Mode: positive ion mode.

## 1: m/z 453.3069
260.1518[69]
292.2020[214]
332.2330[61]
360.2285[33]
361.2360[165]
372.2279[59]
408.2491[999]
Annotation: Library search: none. Tentative formulas, best first: C23H41N4O5+, score 0.21. Precursor loses C2H7N to 408.2491. Elutes at 6.7 min.

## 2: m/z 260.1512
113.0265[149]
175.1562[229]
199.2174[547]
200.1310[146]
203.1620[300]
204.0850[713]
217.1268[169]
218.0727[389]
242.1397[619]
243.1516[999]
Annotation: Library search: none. No formula scored well. Precursor loses H2O to 242.1397, C2H4O2 to 200.1310. Elutes at 7.8 min.

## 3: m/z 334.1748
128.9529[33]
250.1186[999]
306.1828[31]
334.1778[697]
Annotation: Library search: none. Tentative formulas, best first: C17H24N3O4+, score 0.10. Elutes at 8.1 min.

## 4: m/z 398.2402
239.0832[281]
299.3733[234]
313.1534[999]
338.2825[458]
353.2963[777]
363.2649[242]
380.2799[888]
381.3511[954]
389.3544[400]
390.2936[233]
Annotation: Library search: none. No formula scored well. Elutes at 10.0 min.

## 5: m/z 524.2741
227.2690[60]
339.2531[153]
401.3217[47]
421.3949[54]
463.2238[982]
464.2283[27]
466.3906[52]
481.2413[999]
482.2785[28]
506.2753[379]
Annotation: Tentative composition C29H38N3O6+. Elutes at 17.2 min.

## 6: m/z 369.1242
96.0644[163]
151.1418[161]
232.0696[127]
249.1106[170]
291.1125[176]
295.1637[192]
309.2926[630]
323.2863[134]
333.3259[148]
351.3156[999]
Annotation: Composition C21H22O4P+; not identified further. This scan alone may not settle the call. Some main peaks are unassigned, so the spectrum may be mixed. Elutes at 17.3 min.

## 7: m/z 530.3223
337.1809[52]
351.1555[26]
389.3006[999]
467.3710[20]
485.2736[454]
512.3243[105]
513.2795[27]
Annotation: Tentative composition C27H49NO7P+. This scan alone may not settle the call. Elutes at 20.1 min.

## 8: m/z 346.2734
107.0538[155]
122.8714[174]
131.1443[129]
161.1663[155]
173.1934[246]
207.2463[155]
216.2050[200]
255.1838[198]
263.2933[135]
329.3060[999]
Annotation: Tentative composition C22H36NO2+. Some main peaks are unassigned, so the spectrum may be mixed. Elutes at 21.5 min.

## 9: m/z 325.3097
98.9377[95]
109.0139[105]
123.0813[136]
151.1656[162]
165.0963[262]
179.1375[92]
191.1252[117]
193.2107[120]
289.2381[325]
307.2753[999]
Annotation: Composition C21H41O2+; not identified further. This scan alone may not settle the call. Some main peaks are unassigned, so the spectrum may be mixed. Elutes at 22.5 min.

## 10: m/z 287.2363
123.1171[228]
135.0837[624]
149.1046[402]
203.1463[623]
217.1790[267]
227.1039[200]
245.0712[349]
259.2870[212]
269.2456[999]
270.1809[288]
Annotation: Tentative composition C20H31O+. Some main peaks are unassigned, so the spectrum may be mixed. Elutes at 23.4 min.

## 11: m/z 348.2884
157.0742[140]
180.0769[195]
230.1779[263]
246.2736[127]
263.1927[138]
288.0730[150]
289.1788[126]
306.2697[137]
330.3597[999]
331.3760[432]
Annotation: Tentative composition C22H38NO2+. Some main peaks are unassigned, so the spectrum may be mixed. Elutes at 23.9 min.

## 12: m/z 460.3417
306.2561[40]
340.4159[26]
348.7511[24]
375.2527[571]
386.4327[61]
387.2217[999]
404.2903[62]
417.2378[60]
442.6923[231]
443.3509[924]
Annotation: Tentative composition C28H46NO4+. This scan alone may not settle the call. Some main peaks are unassigned, so the spectrum may be mixed. Elutes at 24.7 min.

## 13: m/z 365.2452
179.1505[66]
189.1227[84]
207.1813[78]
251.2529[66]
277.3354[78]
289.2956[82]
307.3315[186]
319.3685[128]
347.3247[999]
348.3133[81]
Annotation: Tentative composition C23H34NaO2+. This ion alone may not settle the call. Some main peaks are unassigned, so the spectrum may be mixed. Elutes at 31.1 min.

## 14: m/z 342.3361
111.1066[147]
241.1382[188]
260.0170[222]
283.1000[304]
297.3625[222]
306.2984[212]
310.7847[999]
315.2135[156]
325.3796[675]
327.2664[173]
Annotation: Composition C21H44NO2+; not identified further. This scan alone may not settle the call. Some main peaks are unassigned, so the spectrum may be mixed. Elutes at 34.5 min.

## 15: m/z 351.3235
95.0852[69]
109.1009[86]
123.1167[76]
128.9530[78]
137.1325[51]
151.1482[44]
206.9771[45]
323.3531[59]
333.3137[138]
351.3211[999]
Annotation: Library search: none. No formula scored well. Precursor loses H2O to 333.3137. Small ions: 151.1482 C11H19+, 137.1325 C10H17+, 123.1167 C9H15+, 109.1009 C8H13+, 95.0852 C7H11+. Elutes at 35.4 min.

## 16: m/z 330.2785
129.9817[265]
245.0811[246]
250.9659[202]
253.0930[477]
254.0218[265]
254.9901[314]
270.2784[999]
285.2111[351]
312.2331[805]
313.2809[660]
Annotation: Tentative composition C22H36NO+. Some main peaks are unassigned, so the spectrum may be mixed. Elutes at 38.6 min.

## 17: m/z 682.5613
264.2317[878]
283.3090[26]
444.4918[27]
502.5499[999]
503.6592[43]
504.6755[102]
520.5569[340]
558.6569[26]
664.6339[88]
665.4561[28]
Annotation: Reads as inorganic or metal-containing ion. Elutes at 41.1 min.

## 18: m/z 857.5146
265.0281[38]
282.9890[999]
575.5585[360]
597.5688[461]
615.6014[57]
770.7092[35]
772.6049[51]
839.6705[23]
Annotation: Tentative composition C43H79NaO13P+. This scan alone may not settle the call. Elutes at 43.5 min.

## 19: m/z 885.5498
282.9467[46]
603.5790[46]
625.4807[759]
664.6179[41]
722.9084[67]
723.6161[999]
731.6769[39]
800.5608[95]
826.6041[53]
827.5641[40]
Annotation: Tentative composition C47H82O13P+. This scan alone may not settle the call. Elutes at 45.9 min.

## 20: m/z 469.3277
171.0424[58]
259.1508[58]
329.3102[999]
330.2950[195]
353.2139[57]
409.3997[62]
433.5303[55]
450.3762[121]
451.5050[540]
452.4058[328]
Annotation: Tentative composition C28H46NaO4+. This ion alone may not settle the call. Elutes at 48.9 min.

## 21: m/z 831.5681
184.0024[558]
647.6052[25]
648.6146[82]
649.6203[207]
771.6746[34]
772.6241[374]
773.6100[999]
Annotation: Tentative composition C46H82NNaO8P+. What was isolated is the M+1 isotope of that ion. Elutes at 53.3 min.

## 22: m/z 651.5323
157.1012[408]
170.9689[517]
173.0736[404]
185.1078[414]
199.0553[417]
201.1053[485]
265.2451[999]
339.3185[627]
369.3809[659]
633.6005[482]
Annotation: Tentative composition C43H71O4+. This scan alone may not settle the call. Some main peaks are unassigned, so the spectrum may be mixed. Elutes at 54.5 min.

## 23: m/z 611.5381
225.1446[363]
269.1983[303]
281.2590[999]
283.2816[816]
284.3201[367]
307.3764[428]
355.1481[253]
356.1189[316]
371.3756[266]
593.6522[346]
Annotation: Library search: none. No formula scored well. Elutes at 56.1 min.

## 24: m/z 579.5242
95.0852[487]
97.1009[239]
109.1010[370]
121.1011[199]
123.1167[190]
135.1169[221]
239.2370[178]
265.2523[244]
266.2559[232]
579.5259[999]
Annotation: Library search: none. Tentative formulas, best first: C39H67N2O+, score 0.10. Small ions: 135.1169 C10H15+, 123.1167 C9H15+, 121.1011 C9H13+, 109.1010 C8H13+, 97.1009 C7H13+, 95.0852 C7H11+. Elutes at 56.2 min.

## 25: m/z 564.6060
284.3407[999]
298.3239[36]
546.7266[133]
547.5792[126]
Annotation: Composition C38H78NO+; not identified further. This scan alone may not settle the call. Elutes at 66.7 min.

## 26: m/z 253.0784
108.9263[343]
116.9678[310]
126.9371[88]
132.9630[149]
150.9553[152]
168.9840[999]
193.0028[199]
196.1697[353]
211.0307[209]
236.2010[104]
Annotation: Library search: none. No formula scored well. Precursor loses C3H6 to 211.0307. Elutes at 81.8 min.

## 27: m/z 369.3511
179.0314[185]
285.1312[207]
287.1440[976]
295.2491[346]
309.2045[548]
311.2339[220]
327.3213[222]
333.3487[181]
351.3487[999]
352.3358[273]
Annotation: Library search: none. No formula scored well. Elutes at 83.8 min.

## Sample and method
Organism: Homo sapiens
MS platform: LTQ Orbitrap Velos
Method: lipidomics, positive mode
Treatment: mock infection
Time: 0 hours
Material: Calu-3 2B4 cells
Data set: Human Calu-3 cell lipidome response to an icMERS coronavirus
